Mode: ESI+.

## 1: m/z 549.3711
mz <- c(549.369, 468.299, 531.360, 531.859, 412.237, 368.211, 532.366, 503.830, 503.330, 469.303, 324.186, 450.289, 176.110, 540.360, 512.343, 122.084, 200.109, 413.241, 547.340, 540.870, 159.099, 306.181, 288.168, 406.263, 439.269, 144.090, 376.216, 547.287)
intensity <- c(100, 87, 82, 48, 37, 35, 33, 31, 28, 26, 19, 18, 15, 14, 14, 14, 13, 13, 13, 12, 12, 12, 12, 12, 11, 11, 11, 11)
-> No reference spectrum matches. No confident formula. Neutral losses: H2O to 531.360, C2H6O to 503.330. It comes off at 5.3 min.

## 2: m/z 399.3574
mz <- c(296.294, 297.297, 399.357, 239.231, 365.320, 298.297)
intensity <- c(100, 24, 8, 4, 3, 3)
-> Likely pendecamaine, CCCCCCCCCCCCCCCC(=O)NCCC[N+](C)(C)CC(=O)[O-] or a close isomer (C23H46N2O3, [M+H]+). Likely class: Carboxylic acids and derivatives. It comes off at 6.8 min.
Assigned peaks: m/z 399.357 precursor; m/z 296.294 C19H38NO+
Structure candidates for C23H46N2O3 [M+H]+, most likely first: pendecamaine, CCCCCCCCCCCCCCCC(=O)NCCC[N+](C)(C)CC(=O)[O-]: 0.80; other: 0.20

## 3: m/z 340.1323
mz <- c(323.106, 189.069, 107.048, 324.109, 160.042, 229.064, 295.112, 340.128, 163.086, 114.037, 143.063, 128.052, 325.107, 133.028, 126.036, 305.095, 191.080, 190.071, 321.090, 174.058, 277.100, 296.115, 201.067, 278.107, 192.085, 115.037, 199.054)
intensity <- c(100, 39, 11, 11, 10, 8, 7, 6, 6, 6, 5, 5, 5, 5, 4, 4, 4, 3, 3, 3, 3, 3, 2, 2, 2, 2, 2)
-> [M+H]+ of C15H21N3O4S; a weak lead is CC1(C)SC(CNC(=O)C(N)c2ccc(O)cc2)NC1C(=O)O or something close to it. Likely class: Carboxylic acids and derivatives. It comes off at 1.1 min.
Assigned peaks: m/z 340.128 precursor; m/z 323.106 C15H19N2O4S+; m/z 229.064 C9H13N2O3S+; m/z 189.069 C7H13N2O2S+; m/z 163.086 C9H11N2O+; m/z 160.042 C6H10NO2S+; m/z 143.063 C6H11N2S+; m/z 133.028 C8H5O2+; m/z 128.052 C6H10NS+; m/z 126.036 C6H8NS+; m/z 114.037 C5H8NS+; m/z 107.048 C7H7O+
Structure candidates for C15H21N3O4S [M+H]+, most likely first: CC1(C)SC(CNC(=O)C(N)c2ccc(O)cc2)NC1C(=O)O: 0.41; other: 0.59

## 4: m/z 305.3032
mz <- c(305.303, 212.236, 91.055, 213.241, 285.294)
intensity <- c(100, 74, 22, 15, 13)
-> Ion formula C21H38N+; adduct and structure open. What was isolated is the M+1 isotope of that ion. It comes off at 6.8 min.

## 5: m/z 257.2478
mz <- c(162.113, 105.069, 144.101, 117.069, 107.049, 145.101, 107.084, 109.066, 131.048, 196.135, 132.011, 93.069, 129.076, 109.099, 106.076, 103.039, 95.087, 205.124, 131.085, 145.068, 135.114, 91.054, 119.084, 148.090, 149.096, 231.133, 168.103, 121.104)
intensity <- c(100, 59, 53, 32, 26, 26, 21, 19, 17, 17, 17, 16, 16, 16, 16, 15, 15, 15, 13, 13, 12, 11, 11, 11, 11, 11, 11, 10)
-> Best ion formula, uncertain: C16H33O2+. Some main peaks are unassigned, so the spectrum may be mixed. It comes off at 4.5 min.

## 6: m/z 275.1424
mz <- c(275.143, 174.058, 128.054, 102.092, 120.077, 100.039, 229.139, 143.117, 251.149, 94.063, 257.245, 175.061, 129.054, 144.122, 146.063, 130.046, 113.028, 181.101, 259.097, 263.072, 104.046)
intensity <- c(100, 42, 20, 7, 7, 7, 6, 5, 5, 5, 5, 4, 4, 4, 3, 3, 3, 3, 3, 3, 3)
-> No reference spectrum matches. No confident formula. Small ions: 102.092 C5H12NO+, 100.039 C4H6NO2+. It comes off at 3.4 min.

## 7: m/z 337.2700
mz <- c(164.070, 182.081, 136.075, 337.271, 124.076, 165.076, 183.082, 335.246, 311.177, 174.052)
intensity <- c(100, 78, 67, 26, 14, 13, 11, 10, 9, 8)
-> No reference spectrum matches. Tentative formulas, best first: C16H37N2O5+ (79% of fragment height). Small ions: 124.076 C7H10NO+. It comes off at 3.8 min.

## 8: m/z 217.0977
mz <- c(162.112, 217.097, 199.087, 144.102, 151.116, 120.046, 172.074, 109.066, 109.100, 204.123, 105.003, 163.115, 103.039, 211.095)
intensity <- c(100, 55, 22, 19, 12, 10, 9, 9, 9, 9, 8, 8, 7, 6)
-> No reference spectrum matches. No confident formula. Neutral losses: H2O to 199.087. It comes off at 3.7 min.

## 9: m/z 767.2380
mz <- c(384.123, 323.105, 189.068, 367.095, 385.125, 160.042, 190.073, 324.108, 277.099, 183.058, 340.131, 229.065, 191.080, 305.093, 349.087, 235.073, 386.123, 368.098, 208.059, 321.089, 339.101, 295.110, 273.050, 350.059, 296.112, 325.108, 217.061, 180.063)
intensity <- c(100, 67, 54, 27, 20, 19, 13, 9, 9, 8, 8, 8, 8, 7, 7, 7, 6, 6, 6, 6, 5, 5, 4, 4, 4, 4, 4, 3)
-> Best ion formula, uncertain: C32H43N6O12S2+. Likely class: Carboxylic acids and derivatives. It comes off at 0.6 min.
Assigned peaks: m/z 189.068 C7H13N2O2S+; m/z 183.058 C8H11N2OS+; m/z 160.042 C6H10NO2S+

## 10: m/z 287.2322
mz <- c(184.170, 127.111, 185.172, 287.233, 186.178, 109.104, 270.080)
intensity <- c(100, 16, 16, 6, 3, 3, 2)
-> Likely carboxymethyl-dimethyl-[3-(octanoylamino)propyl]azanium, CCCCCCCC(=O)NCCC[N+](C)(C)CC(=O)[O-] (C15H30N2O3, [M+H]+). It comes off at 4.0 min.
Assigned peaks: m/z 287.233 precursor; m/z 184.170 C11H22NO+; m/z 127.111 C8H15O+
Structure candidates for C15H30N2O3 [M+H]+, most likely first: carboxymethyl-dimethyl-[3-(octanoylamino)propyl]azanium, CCCCCCCC(=O)NCCC[N+](C)(C)CC(=O)[O-]: 0.82; other: 0.18

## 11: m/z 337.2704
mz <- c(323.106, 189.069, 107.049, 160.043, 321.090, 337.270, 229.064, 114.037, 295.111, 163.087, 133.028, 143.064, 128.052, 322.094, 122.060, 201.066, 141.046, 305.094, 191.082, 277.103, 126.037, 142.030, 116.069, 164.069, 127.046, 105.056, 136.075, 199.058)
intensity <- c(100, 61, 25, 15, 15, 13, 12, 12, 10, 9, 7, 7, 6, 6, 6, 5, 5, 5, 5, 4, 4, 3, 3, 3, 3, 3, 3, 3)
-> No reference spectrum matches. No confident formula. Small ions: 122.060 C7H8NO+, 107.049 C7H7O+. It comes off at 1.2 min.

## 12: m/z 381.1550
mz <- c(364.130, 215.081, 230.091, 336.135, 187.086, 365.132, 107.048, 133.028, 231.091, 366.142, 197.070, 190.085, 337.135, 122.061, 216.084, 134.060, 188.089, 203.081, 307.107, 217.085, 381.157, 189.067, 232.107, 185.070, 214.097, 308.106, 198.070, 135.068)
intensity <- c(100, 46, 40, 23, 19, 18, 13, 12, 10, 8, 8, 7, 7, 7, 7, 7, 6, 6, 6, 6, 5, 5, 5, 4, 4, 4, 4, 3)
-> Likely formula C20H20N4O4 ([M+H]+, ion C20H21N4O4+). It comes off at 2.7 min.
Assigned peaks: m/z 381.157 precursor; m/z 364.130 C20H18N3O4+; m/z 336.135 C19H18N3O3+; m/z 307.107 C18H15N2O3+; m/z 232.107 C12H14N3O2+; m/z 231.091 C16H11N2+; m/z 230.091 C12H12N3O2+; m/z 215.081 C12H11N2O2+; m/z 214.097 C12H12N3O+; m/z 203.081 C11H11N2O2+; m/z 197.070 C12H9N2O+; m/z 190.085 C11H12NO2+; m/z 187.086 C11H11N2O+; m/z 185.070 C11H9N2O+; m/z 134.060 C8H8NO+; m/z 133.028 C8H5O2+; m/z 107.048 C5H5N3+•

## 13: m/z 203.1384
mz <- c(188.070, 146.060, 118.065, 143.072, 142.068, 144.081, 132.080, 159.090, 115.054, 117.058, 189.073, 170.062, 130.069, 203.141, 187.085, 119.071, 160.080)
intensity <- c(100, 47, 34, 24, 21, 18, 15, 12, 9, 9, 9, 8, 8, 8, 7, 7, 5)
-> Ion formula C9H19N2O3+; adduct and structure open. Some main peaks are unassigned, so the spectrum may be mixed. It comes off at 1.4 min.

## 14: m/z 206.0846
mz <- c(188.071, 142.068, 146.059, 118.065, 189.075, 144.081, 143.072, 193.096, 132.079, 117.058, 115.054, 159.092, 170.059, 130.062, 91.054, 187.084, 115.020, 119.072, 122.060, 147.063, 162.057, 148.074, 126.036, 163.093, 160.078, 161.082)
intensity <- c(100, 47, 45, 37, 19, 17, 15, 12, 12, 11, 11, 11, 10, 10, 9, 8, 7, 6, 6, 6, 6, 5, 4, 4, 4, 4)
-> Best ion formula, uncertain: C8H16NO3S+. The call may need more than this one scan. It comes off at 1.3 min.

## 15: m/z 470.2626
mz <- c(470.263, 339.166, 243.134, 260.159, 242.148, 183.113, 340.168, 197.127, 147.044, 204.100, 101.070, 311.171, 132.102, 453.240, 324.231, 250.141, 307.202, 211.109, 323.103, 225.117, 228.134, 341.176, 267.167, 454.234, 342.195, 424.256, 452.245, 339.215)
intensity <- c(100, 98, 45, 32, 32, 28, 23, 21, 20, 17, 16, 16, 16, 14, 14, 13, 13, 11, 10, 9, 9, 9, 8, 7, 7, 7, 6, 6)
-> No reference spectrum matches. No confident formula. Small ions: 132.102 C6H14NO2+. It comes off at 3.7 min.

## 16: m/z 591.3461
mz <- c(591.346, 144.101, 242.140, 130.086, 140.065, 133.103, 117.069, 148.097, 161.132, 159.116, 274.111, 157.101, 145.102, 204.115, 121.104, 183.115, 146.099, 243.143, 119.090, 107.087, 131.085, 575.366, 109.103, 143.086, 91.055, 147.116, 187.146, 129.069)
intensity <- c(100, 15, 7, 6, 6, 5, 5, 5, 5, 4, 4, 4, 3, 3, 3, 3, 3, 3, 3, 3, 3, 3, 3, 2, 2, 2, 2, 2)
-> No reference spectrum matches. No confident formula. Small ions: 161.132 C12H17+, 159.116 C12H15+, 157.101 C12H13+, 148.097 C6H14NO3+, 147.116 C11H15+, 143.086 C11H11+, 131.085 C10H11+, 130.086 C6H12NO2+, 117.069 C9H9+. It comes off at 5.2 min.

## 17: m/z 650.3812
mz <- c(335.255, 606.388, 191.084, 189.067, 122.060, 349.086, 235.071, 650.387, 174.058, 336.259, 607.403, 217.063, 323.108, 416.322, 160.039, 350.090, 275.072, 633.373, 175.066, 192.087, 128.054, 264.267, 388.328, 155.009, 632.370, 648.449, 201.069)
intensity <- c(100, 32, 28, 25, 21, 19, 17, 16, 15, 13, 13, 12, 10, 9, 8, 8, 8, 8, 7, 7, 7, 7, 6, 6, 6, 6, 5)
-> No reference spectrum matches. No confident formula. Neutral losses: CO2 to 606.388. Small ions: 122.060 C7H8NO+. It comes off at 9.0 min.

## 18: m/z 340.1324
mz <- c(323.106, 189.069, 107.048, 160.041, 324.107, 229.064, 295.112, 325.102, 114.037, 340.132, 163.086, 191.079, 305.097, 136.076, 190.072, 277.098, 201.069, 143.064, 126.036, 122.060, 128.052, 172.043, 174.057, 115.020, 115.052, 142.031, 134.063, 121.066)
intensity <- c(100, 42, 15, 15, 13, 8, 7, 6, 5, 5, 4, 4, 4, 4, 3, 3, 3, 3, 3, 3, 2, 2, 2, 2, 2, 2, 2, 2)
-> [M+H]+ of C15H21N3O4S; a weak lead is CC1(C)SC(CNC(=O)C(N)c2ccc(O)cc2)NC1C(=O)O or something close to it. Likely class: Carboxylic acids and derivatives. It comes off at 0.6 min.
Assigned peaks: m/z 340.132 precursor; m/z 323.106 C15H19N2O4S+; m/z 229.064 C9H13N2O3S+; m/z 189.069 C7H13N2O2S+; m/z 163.086 C9H11N2O+; m/z 114.037 C5H8NS+; m/z 107.048 C7H7O+
Structure candidates for C15H21N3O4S [M+H]+, most likely first: CC1(C)SC(CNC(=O)C(N)c2ccc(O)cc2)NC1C(=O)O: 0.41; other: 0.59

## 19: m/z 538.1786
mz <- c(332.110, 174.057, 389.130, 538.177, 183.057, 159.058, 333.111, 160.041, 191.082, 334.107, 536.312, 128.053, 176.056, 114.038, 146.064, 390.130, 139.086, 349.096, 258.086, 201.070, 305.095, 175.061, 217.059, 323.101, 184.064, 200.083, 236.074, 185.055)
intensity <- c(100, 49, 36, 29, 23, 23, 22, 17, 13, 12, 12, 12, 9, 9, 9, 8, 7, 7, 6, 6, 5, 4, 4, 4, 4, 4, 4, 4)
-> Likely formula C23H31N5O6S2 ([M+H]+, ion C23H32N5O6S2+). It comes off at 3.7 min.
Assigned peaks: m/z 538.177 precursor; m/z 390.130 C19H24N3O2S2+; m/z 389.130 C15H25N4O4S2+; m/z 349.096 C15H17N4O4S+; m/z 201.070 C16H9+; m/z 184.064 C6H10N5S+; m/z 183.057 C6H9N5S+•; m/z 160.041 C6H10NO2S+; m/z 159.058 C6H11N2OS+; m/z 146.064 C6H12NOS+; m/z 139.086 C7H11N2O+; m/z 128.053 C6H10NS+
Structure candidates for C23H31N5O6S2 [M+H]+, most likely first: CC1(C)SC(CNC(=O)C2N3C(=O)C(NC(=O)C(N)c4ccc(O)cc4)C3SC2(C)C)NC1C(=O)O (in silico): 0.23; other: 0.77

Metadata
Species: Homo sapiens
Mass spectrometer: maXis
Study design: Fecal samples from people with cystic fibrosis were profiled by LC-MS for GNPS analysis.
Run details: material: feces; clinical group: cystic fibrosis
Title: CF Fecal study
